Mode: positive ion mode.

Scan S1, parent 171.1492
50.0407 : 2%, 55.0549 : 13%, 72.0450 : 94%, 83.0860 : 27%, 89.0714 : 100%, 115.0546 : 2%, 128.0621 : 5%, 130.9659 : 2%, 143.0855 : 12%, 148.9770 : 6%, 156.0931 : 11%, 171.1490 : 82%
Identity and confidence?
Likely formula C9H18N2O ([M+H]+, ion C9H19N2O+). Elutes at 5.8 min.
Peaks:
  m/z 55.0549 C4H7+
  m/z 72.0450 C3H6NO+ (C6H13N lost)
  m/z 83.0860 C6H11+ (C3H8N2O lost)
  m/z 89.0714 C3H9N2O+ (C6H10 lost)
  m/z 171.1490 C9H19N2O+ (precursor)
Ranked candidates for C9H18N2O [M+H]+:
  3-Cyclohexyl-1,1-dimethylurea, CN(C)C(=O)NC1CCCCC1 0.24
  not listed 0.76

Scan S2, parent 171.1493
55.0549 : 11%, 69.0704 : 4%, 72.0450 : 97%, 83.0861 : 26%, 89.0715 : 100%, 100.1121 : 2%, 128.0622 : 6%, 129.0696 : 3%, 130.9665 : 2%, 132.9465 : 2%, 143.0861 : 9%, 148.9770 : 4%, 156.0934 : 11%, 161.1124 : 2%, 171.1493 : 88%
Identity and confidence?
Likely formula C9H18N2O ([M+H]+, ion C9H19N2O+). Elutes at 5.9 min.
Peaks:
  m/z 55.0549 C4H7+
  m/z 69.0704 C5H9+
  m/z 72.0450 C3H6NO+ (C6H13N lost)
  m/z 83.0861 C6H11+ (C3H8N2O lost)
  m/z 89.0715 C3H9N2O+ (C6H10 lost)
  m/z 171.1493 C9H19N2O+ (precursor)
Ranked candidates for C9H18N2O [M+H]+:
  3-Cyclohexyl-1,1-dimethylurea, CN(C)C(=O)NC1CCCCC1 0.23
  not listed 0.77

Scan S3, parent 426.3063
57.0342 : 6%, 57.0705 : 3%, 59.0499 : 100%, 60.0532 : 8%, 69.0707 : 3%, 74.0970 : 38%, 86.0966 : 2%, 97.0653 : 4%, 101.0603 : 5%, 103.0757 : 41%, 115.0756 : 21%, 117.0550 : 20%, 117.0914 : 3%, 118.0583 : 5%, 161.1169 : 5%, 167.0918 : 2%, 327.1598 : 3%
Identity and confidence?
Tentative composition C20H44NO8+. Elutes at 5.9 min.
Peaks:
  m/z 57.0342 C3H5O+
  m/z 59.0499 C3H7O+
  m/z 97.0653 C6H9O+
  m/z 101.0603 C5H9O2+
  m/z 103.0757 C5H11O2+
  m/z 115.0756 C6H11O2+
  m/z 117.0550 C5H9O3+
  m/z 161.1169 C8H17O3+

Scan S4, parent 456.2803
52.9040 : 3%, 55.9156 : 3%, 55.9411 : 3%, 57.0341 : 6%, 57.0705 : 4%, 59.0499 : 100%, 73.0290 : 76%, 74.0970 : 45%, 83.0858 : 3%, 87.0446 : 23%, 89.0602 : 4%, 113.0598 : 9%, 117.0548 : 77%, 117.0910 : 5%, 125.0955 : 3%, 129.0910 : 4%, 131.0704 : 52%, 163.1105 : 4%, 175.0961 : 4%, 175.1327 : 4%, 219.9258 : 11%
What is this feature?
Tentative composition C20H42NO10+. Class: Carboxylic acids and derivatives. Elutes at 5.9 min.
Peaks:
  m/z 57.0341 C3H5O+
  m/z 59.0499 C3H7O+
  m/z 73.0290 C3H5O2+
  m/z 87.0446 C4H7O2+
  m/z 89.0602 C4H9O2+
  m/z 113.0598 C6H9O2+
  m/z 117.0548 C5H9O3+
  m/z 117.0910 C6H13O2+
  m/z 131.0704 C6H11O3+

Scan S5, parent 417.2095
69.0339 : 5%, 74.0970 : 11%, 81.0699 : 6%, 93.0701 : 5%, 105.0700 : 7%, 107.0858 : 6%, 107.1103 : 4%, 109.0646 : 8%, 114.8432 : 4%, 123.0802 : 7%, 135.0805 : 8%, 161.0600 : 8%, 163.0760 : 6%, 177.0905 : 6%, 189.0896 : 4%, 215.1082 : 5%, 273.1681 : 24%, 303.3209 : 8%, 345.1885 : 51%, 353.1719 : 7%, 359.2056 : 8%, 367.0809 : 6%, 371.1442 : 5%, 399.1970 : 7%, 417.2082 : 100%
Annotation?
Likely formula C18H34O9 ([M+Na]+, ion C18H34NaO9+). A better scan would help confirm this. Elutes at 5.9 min.
Peaks:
  m/z 69.0339 C4H5O+
  m/z 81.0699 C6H9+
  m/z 93.0701 C7H9+
  m/z 105.0700 C8H9+
  m/z 107.0858 C8H11+
  m/z 109.0646 C7H9O+
  m/z 123.0802 C8H11O+
  m/z 135.0805 C9H11O+
  m/z 161.0600 C10H9O2+
  m/z 163.0760 C10H11O2+
  m/z 177.0905 C11H13O2+
  m/z 273.1681 C12H26NaO5+
  m/z 345.1885 C15H30NaO7+ (C3H4O2 lost)
  m/z 417.2082 C18H34NaO9+ (precursor)
Ranked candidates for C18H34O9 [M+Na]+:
  C=CCOCCOCCOCCOCCOCCOCCOCCC(=O)O 0.15
  not listed 0.85

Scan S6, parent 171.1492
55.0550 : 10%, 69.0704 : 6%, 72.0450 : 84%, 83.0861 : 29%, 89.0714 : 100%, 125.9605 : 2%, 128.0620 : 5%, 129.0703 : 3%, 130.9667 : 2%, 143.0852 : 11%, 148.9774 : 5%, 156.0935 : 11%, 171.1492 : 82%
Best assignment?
[M+H]+ of C9H18N2O; best candidate, uncertain: 3-Cyclohexyl-1,1-dimethylurea, CN(C)C(=O)NC1CCCCC1. Elutes at 5.9 min.
Peaks:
  m/z 55.0550 C4H7+
  m/z 69.0704 C5H9+
  m/z 72.0450 C3H6NO+ (C6H13N lost)
  m/z 83.0861 C6H11+ (C3H8N2O lost)
  m/z 89.0714 C3H9N2O+ (C6H10 lost)
  m/z 171.1492 C9H19N2O+ (precursor)
Ranked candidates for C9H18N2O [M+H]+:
  3-Cyclohexyl-1,1-dimethylurea, CN(C)C(=O)NC1CCCCC1 0.55
  not listed 0.45

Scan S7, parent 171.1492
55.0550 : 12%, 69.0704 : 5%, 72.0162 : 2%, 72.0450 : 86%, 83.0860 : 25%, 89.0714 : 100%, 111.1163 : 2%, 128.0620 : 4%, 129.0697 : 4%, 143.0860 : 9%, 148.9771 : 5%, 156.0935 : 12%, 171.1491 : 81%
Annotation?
Likely formula C9H18N2O ([M+H]+, ion C9H19N2O+). Elutes at 6.0 min.
Peaks:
  m/z 55.0550 C4H7+
  m/z 69.0704 C5H9+
  m/z 72.0450 C3H6NO+ (C6H13N lost)
  m/z 83.0860 C6H11+ (C3H8N2O lost)
  m/z 89.0714 C3H9N2O+ (C6H10 lost)
  m/z 171.1491 C9H19N2O+ (precursor)
Ranked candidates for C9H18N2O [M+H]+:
  3-Cyclohexyl-1,1-dimethylurea, CN(C)C(=O)NC1CCCCC1 0.23
  not listed 0.77

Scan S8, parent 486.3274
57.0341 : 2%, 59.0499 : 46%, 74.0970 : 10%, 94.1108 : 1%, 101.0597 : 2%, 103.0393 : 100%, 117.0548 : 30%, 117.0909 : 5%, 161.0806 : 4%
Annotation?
Likely formula C22H44O10 ([M+NH4]+, ion C22H48NO10+). Class: Carboxylic acids and derivatives. Elutes at 6.1 min.
Peaks:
  m/z 59.0499 C3H7O+
  m/z 103.0393 C4H7O3+
  m/z 117.0548 C5H9O3+
  m/z 117.0909 C6H13O2+
  m/z 161.0806 C7H13O4+
Ranked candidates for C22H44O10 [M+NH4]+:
  COCCOCCOCCOCCOCCOCCOCCOCCC(=O)OC(C)(C)C 0.22
  CCOCCOCCOCCOCCOCCOCCOCCOCC(=O)OC(C)(C)C 0.07
  COCCOCCCOCCOCCOCCOCCOCCOCC(=O)OC(C)(C)C (in silico) 0.03
  not listed 0.68

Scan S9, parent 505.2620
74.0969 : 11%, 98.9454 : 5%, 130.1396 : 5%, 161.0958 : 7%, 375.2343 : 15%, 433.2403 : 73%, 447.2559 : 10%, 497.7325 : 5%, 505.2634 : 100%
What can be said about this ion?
Likely formula C22H42O11 ([M+Na]+, ion C22H42NaO11+). Elutes at 6.1 min.
Peaks:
  m/z 161.0958 C11H13O+
  m/z 433.2403 C19H38NaO9+ (C3H4O2 lost)
  m/z 447.2559 C20H40NaO9+ (C2H2O2 lost)
  m/z 505.2634 C22H42NaO11+ (precursor)
Ranked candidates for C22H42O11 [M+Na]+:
  C=CCOCCOCCOCCOCCOCCOCCOCCOCCOCCC(=O)O 0.46
  O=C(O)CCOCCOCCOCCOCCOCCOCCOCCOC1CCCCO1 0.06
  not listed 0.48

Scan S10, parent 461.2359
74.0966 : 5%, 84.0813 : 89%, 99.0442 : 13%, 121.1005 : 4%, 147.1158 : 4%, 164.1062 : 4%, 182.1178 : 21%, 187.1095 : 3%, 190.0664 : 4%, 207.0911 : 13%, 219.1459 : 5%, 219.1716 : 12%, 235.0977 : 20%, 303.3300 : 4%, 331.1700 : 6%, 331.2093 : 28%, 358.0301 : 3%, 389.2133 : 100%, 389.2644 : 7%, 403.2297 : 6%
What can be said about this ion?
Fragments with one fitting formula: 99.0442 C5H7O2+, 84.0813 C5H10N+, 74.0966 C4H12N+. No formula scored well. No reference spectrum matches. Elutes at 6.2 min.

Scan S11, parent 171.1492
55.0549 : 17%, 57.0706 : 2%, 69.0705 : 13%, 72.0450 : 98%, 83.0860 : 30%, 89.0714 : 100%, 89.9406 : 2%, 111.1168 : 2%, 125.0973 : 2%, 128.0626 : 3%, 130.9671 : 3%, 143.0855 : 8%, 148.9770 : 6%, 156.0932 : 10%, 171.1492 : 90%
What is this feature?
Likely formula C9H18N2O ([M+H]+, ion C9H19N2O+). Elutes at 6.2 min.
Peaks:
  m/z 55.0549 C4H7+
  m/z 69.0705 C5H9+
  m/z 72.0450 C3H6NO+ (C6H13N lost)
  m/z 83.0860 C6H11+ (C3H8N2O lost)
  m/z 89.0714 C3H9N2O+ (C6H10 lost)
  m/z 171.1492 C9H19N2O+ (precursor)
Ranked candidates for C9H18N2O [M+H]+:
  3-Cyclohexyl-1,1-dimethylurea, CN(C)C(=O)NC1CCCCC1 0.23
  not listed 0.77

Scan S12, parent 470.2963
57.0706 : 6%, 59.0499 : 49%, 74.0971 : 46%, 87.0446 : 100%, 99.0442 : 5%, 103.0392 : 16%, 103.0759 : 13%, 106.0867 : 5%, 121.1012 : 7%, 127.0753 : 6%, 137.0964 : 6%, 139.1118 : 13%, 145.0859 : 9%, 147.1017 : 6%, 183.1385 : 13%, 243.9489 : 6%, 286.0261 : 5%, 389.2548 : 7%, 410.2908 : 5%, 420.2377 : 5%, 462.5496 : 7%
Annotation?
Tentative composition C21H44NO10+. Elutes at 6.3 min.
Peaks:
  m/z 57.0706 C4H9+
  m/z 59.0499 C3H7O+
  m/z 74.0971 C4H12N+
  m/z 87.0446 C4H7O2+
  m/z 99.0442 C5H7O2+
  m/z 103.0392 C4H7O3+
  m/z 103.0759 C5H11O2+
  m/z 106.0867 C4H12NO2+
  m/z 121.1012 C9H13+
  m/z 127.0753 C7H11O2+
  m/z 137.0964 C9H13O+
  m/z 139.1118 C9H15O+
  m/z 145.0859 C7H13O3+
  m/z 147.1017 C7H15O3+
  m/z 183.1385 C11H19O2+
  m/z 389.2548 C20H37O7+ (CH7NO3 lost)

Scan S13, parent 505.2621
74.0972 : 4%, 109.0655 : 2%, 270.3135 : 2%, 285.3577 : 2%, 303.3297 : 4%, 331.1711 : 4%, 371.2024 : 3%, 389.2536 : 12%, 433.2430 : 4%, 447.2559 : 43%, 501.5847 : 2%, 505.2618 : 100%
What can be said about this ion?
Likely formula C22H42O11 ([M+Na]+, ion C22H42NaO11+). A better scan would help confirm this. Elutes at 6.3 min.
Peaks:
  m/z 109.0655 C7H9O+
  m/z 389.2536 C20H37O7+
  m/z 433.2430 C21H37O9+ (CH5NaO2 lost)
  m/z 447.2559 C20H40NaO9+ (C2H2O2 lost)
  m/z 505.2618 C22H42NaO11+ (precursor)
Ranked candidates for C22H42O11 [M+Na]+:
  C=CCOCCOCCOCCOCCOCCOCCOCCOCCOCCC(=O)O 0.38
  CCCCCC(=O)OCCOCCOCCOCCOCCOCCOCCOCC(=O)O 0.15
  O=C(O)CCOCCOCCOCCOCCOCCOCCOCCOC1CCCCO1 0.07
  not listed 0.40

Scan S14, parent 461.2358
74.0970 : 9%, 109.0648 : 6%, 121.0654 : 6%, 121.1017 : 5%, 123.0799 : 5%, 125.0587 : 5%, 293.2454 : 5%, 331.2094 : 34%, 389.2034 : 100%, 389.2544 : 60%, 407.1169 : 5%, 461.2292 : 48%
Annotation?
Composition C20H38NaO10+; not identified further. A better scan would help confirm this. Elutes at 6.4 min.

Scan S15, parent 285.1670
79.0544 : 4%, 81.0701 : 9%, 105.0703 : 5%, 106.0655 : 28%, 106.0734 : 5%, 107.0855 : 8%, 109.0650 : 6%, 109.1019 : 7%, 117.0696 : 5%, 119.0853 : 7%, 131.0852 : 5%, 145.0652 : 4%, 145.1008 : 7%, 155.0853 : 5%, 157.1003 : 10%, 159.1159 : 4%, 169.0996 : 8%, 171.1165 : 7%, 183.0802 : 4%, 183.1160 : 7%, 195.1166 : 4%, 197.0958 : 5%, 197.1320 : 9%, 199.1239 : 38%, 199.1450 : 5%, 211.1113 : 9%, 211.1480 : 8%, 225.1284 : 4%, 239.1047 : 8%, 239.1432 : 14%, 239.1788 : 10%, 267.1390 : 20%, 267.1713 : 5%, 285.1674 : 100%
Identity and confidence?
Probably not a sample metabolite as such: calcium adduct ion, CaC13H29N2S+. Elutes at 6.4 min.

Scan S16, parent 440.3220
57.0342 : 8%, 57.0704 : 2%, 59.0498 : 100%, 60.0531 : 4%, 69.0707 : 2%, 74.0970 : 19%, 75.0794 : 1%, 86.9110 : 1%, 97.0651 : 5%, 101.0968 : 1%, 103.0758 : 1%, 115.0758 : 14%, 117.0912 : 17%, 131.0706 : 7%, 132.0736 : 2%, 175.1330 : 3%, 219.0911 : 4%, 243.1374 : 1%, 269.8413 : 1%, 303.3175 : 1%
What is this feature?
Tentative composition C21H46NO8+. Elutes at 6.4 min.
Peaks:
  m/z 57.0342 C3H5O+
  m/z 59.0498 C3H7O+
  m/z 97.0651 C6H9O+
  m/z 115.0758 C6H11O2+
  m/z 117.0912 C6H13O2+
  m/z 131.0706 C6H11O3+

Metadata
Source given for the study: environmental samples
Mass spectrometer: Q Exactive HF
Preparation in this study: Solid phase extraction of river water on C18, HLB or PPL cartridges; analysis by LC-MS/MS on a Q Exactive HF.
Extract: HLB solid phase extraction
Material: river water dissolved organic matter
Data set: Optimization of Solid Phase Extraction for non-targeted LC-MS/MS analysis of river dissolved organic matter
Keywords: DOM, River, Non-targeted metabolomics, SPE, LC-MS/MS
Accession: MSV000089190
